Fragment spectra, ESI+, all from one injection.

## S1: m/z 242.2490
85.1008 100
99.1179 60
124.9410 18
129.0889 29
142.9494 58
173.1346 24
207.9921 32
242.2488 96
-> Best ion formula, uncertain: C15H32NO+. A better scan would help confirm this. Observed at 6.9 min.

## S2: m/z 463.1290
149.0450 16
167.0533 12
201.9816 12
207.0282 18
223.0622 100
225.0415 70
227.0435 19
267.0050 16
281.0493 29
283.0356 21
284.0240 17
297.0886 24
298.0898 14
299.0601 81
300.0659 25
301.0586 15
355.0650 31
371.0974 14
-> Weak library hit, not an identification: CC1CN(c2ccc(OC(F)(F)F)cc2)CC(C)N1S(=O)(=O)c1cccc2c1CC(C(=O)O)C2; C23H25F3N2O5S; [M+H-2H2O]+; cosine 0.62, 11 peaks. Observed at 6.9 min.

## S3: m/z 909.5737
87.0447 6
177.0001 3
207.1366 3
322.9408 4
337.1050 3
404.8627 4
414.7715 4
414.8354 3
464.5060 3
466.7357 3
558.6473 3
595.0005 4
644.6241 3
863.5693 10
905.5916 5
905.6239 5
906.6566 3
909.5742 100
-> Neutral losses: CH2O2 to 863.5693. By mass alone: 87.0447 C4H7O2+. Observed at 7.1 min.

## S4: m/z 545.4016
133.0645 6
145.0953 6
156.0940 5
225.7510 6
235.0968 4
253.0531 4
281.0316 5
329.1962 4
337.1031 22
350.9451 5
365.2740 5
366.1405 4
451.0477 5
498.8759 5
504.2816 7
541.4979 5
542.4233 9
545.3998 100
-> Best ion formula, uncertain: C28H58NaO8+. Another ion of the same compound would help confirm this. Observed at 7.1 min.

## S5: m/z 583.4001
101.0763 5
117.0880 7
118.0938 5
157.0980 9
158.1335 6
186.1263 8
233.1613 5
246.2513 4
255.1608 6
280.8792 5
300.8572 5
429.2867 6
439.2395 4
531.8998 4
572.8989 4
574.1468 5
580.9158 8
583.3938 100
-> Best ion formula, uncertain: C34H56NaO6+. Another ion of the same compound would help confirm this. Observed at 7.2 min.

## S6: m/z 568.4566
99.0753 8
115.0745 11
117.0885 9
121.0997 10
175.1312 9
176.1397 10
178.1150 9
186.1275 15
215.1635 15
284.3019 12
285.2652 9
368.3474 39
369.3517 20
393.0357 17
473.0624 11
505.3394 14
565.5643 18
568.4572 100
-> Best ion formula, uncertain: C33H62NO6+. A better scan would help confirm this. Observed at 7.2 min.

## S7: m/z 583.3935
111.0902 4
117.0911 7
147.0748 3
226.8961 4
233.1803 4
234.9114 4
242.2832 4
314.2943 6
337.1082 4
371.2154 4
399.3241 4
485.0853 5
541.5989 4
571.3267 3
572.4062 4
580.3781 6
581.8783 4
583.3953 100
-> Best ion formula, uncertain: C34H56NaO6+. Another ion of the same compound would help confirm this. Observed at 7.2 min.

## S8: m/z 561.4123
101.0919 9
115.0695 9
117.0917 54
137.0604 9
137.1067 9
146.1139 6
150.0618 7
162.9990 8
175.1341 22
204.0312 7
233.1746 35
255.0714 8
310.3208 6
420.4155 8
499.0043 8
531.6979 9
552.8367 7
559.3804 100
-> Best ion formula, uncertain: C34H57O6+. A better scan would help confirm this. Observed at 7.2 min.

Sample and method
Instrument: maXis
Run type: blank
Data set: Danone fermentation study
Accession: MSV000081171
